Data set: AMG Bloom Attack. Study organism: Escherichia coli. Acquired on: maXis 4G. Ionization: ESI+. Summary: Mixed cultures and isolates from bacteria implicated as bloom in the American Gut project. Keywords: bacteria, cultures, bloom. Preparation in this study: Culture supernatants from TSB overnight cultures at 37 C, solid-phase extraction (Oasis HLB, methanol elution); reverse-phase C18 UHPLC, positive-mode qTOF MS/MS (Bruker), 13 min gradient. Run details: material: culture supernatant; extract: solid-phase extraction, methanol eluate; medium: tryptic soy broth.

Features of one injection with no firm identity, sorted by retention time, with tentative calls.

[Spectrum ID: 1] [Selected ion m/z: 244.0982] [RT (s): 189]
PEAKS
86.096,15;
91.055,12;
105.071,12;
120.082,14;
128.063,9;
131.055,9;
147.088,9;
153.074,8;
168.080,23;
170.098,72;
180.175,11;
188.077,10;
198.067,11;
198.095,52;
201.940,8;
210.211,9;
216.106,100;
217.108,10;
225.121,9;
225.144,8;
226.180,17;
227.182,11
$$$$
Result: Best ion formula, uncertain: C14H14NO3+. This scan alone may not settle the call.

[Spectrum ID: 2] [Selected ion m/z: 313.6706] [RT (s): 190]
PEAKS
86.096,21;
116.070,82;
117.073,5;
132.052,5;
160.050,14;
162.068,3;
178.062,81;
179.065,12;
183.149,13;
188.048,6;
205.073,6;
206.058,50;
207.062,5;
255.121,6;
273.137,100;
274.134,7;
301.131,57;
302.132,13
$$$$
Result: Small ions: 86.096 C5H12N+. Often a marker: 86.096 (leucine or isoleucine immonium); isomers are possible. No confident formula. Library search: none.

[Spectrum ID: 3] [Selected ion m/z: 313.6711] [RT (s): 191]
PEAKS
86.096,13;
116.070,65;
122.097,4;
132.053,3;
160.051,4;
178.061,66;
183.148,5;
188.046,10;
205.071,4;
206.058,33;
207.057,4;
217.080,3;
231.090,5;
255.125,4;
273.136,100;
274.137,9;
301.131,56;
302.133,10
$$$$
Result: Small ions: 86.096 C5H12N+. No confident formula. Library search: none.

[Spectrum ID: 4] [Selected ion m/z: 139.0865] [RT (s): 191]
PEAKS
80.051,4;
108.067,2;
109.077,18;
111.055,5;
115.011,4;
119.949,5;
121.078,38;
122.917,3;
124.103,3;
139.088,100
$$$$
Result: Ion formula C7H11N2O+; adduct and structure open. This scan alone may not settle the call.

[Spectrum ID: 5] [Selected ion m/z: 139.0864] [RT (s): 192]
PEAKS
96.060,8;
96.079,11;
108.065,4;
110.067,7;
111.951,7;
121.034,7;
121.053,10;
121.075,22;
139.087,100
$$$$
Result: Ion C7H11N2O+, likely [M+H]+ of C7H10N2O; structure open.

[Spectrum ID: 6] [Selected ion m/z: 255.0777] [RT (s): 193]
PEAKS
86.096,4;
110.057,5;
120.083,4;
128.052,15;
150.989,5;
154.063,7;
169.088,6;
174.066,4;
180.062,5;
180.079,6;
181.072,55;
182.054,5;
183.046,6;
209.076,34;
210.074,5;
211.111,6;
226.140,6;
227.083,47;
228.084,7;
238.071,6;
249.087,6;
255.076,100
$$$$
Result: Best ion formula, uncertain: C14H11N2O3+.

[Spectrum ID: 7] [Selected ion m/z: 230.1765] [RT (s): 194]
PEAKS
86.097,96 <C5H12N+>;
87.096,4;
99.081,16 <C6H11O+>;
120.067,4;
125.070,14;
132.102,100 <C6H14NO2+>;
133.111,4;
149.067,4;
153.103,3;
153.125,3;
181.097,21;
184.167,16;
185.176,5;
211.112,3;
212.112,3
$$$$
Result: Ion C12H24NO3+, likely [M+H]+ of C12H23NO3; structure open. Likely class: Carboxylic acids and derivatives. This scan alone may not settle the call. (p = 0.92)

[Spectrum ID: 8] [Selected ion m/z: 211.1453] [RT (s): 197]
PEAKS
84.960,3;
86.097,16 <C5H12N+>;
98.059,4 <C5H8NO+>;
110.069,1;
113.035,1 <C4H5N2O2+>;
114.091,1 <C6H12NO+>;
126.130,1;
133.991,1;
138.131,4;
141.106,1;
148.076,2 <C9H10NO+>;
153.068,2;
153.161,1;
168.139,1 <C10H18NO+>;
168.999,1;
178.082,1;
181.066,2;
183.151,2 <C10H19N2O+>;
189.055,1;
192.102,1;
197.042,1;
211.145,100 <precursor>
$$$$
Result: Ion C11H19N2O2+, likely [M+H]+ of C11H18N2O2; structure open. Likely class: Carboxylic acids and derivatives. (p = 0.75).
Possible structures for C11H18N2O2 [M+H]+ (probability): 0.13 Cyclo(proline-leucine), CC(C)CC1NC(=O)C2CCCN2C1=O | 0.06 CCCCC1NC(=O)C2CCCN2C1=O | 0.81 not listed

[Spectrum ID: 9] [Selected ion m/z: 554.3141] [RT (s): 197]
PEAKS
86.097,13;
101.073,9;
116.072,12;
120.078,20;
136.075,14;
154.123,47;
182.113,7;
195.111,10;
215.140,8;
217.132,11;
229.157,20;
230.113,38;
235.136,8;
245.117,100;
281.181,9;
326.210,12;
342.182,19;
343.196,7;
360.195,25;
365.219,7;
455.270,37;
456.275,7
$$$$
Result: Small ions: 116.072 C5H10NO2+, 86.097 C5H12N+. No confident formula. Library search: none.

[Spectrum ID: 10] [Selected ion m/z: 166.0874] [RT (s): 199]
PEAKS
81.034,4;
84.960,4;
97.041,5;
103.055,7 <C8H7+>;
120.082,100 <C8H10N+>;
122.084,16;
124.085,19;
135.086,4;
149.112,4;
152.098,4;
166.088,15
$$$$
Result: Ion C9H12NO2+, likely [M+H]+ of C9H11NO2; structure open. This scan alone may not settle the call. (p = 0.87).
Possible structures for C9H11NO2 [M+H]+ (probability): 0.13 Phenylalanine, NC(Cc1ccccc1)C(=O)O | 0.04 Atrolactamide, CC(O)(C(N)=O)c1ccccc1 | 0.83 not listed

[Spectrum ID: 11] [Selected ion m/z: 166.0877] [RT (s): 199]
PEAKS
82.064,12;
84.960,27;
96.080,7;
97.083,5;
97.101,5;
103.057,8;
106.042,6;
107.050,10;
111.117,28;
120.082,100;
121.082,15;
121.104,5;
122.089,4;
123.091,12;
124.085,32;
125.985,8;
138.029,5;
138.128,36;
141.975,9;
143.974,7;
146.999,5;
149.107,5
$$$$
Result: Ion C9H12NO2+, likely [M+H]+ of C9H11NO2; structure open.

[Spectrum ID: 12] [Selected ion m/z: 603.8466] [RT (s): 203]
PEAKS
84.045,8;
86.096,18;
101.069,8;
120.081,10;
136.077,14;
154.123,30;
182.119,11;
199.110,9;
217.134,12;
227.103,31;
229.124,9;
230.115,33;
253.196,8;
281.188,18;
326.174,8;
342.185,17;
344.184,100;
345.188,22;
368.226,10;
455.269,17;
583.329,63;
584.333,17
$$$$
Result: Small ions: 120.081 C8H10N+, 101.069 C4H9N2O+, 86.096 C5H12N+, 84.045 C4H6NO+. Often a marker: 86.096 (leucine or isoleucine immonium); isomers are possible. No confident formula. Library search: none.

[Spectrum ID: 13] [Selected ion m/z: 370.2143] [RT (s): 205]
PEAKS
86.096,17 <C5H12N+>;
132.101,5 <C6H14NO2+>;
160.051,5 <C8H6N3O+>;
178.062,50 <C8H8N3O2+>;
183.149,15 <C10H19N2O+>;
188.047,7;
206.057,29 <C9H8N3O3+>;
211.145,8 <C11H19N2O2+>;
229.156,57 <C11H21N2O3+>;
230.160,8;
273.136,100;
274.140,16;
301.132,64;
302.136,11
$$$$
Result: Best ion formula, uncertain: C21H28N3O3+. Another ion of the same compound would help confirm this. (p = 0.53)

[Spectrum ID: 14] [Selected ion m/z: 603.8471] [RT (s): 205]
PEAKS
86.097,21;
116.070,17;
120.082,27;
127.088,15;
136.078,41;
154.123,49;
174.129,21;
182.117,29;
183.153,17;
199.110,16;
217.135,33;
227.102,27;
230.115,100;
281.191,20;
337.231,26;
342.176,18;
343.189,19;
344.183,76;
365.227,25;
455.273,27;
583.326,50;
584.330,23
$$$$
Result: Small ions: 127.088 C6H11N2O+, 116.070 C5H10NO2+, 86.097 C5H12N+. Often a marker: 86.097 (leucine or isoleucine immonium); isomers are possible. No confident formula. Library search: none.

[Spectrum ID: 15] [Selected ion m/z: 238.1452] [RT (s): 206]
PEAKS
109.066,6 <C7H9O+>;
109.108,4;
121.089,7;
136.112,9 <C9H14N+>;
137.102,3;
148.077,12 <C9H10NO+>;
149.084,5;
150.126,3;
178.092,5;
178.123,84 <C11H16NO+>;
179.127,10;
192.157,3;
238.144,100 <precursor>
$$$$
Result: Ion C13H20NO3+, likely [M+H]+ of C13H19NO3; structure open. (p = 0.79)

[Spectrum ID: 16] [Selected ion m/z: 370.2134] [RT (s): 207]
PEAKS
86.095,20 <C5H12N+>;
160.048,10;
178.062,41 <C8H8N3O2+>;
179.061,4;
183.151,16 <C10H19N2O+>;
184.150,4;
206.057,32 <C9H8N3O3+>;
207.072,5;
211.145,10 <C11H19N2O2+>;
213.151,4;
229.153,79 <C11H21N2O3+>;
230.158,7;
241.157,10;
255.123,5;
273.136,100;
274.139,11;
301.062,4;
301.130,76;
302.134,19;
303.133,5;
305.042,4;
342.219,4 <C20H28N3O2+>
$$$$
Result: Best ion formula, uncertain: C21H28N3O3+. Another ion of the same compound would help confirm this. (p = 0.59)

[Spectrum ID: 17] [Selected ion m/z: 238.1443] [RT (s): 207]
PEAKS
94.062,3;
109.061,5;
136.110,9;
138.023,5;
148.070,4;
151.048,6;
156.087,6;
162.973,3;
172.102,4;
177.840,2;
178.124,53 <C11H16NO+>;
192.097,4;
197.131,4;
200.072,3;
212.138,4;
220.133,3 <C13H18NO2+>;
221.113,4;
223.115,5;
238.145,100 <precursor>
$$$$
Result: Ion C13H20NO3+, likely [M+H]+ of C13H19NO3; structure open. (p = 0.72)

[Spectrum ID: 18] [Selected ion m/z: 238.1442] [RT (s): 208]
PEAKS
95.072,3;
109.066,8 <C7H9O+>;
110.085,3;
121.084,4;
124.082,4;
135.105,4;
136.113,12 <C9H14N+>;
137.082,3;
137.094,5;
148.076,20 <C9H10NO+>;
149.082,6;
178.124,100 <C11H16NO+>;
179.129,13;
197.139,3;
204.070,4;
238.145,98 <precursor>
$$$$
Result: Ion C13H20NO3+, likely [M+H]+ of C13H19NO3; structure open. (p = 0.82)

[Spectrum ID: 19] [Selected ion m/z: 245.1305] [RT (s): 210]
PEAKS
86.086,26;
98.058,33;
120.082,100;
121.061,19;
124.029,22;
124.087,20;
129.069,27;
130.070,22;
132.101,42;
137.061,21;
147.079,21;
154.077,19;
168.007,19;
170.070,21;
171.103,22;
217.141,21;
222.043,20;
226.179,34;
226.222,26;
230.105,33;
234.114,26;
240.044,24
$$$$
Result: Ion formula C14H17N2O2+; adduct and structure open. This scan alone may not settle the call.

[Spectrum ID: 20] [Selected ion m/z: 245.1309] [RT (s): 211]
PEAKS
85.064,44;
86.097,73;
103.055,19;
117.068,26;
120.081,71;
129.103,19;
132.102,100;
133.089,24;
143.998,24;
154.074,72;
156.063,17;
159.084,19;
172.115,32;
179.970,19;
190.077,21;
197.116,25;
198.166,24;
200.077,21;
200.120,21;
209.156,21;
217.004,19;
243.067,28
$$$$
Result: Small ions: 120.081 C8H10N+, 103.055 C8H7+, 86.097 C5H12N+. Often a marker: 120.081 (phenylalanine immonium), 86.097 (leucine or isoleucine immonium); isomers are possible. Ranked ion formulas (unconfirmed): C11H21N2O2S+, score 0.10; C14H17N2O2+, score 0.10. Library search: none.

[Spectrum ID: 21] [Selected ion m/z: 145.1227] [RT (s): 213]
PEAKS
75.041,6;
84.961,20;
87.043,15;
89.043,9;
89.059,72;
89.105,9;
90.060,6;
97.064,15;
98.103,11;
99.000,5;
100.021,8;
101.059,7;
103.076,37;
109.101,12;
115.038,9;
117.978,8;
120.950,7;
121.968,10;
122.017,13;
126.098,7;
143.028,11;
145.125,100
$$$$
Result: Losses from the precursor: 2 H2O to 109.101, C3H6 to 103.076, C4H8 to 89.059. Ranked ion formulas (unconfirmed): C8H17O2+, score 0.66. If right, neutral C8H16O2, [M+H]+. Under C8H17O2+: fragment formulas: 109.101 C8H13+, 103.076 C5H11O2+, 101.059 C5H9O2+, 97.064 C6H9O+, 87.043 C4H7O2+. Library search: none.

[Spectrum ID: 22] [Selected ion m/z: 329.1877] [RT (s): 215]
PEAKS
94.029,6 <C5H4NO+>;
120.041,5;
128.103,5;
148.077,100 <C9H10NO+>;
149.082,6;
185.163,7;
208.098,74 <C11H14NO3+>;
233.889,3;
244.129,8;
329.189,94 <precursor>
$$$$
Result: Best ion formula, uncertain: C19H25N2O3+. (p = 0.67)
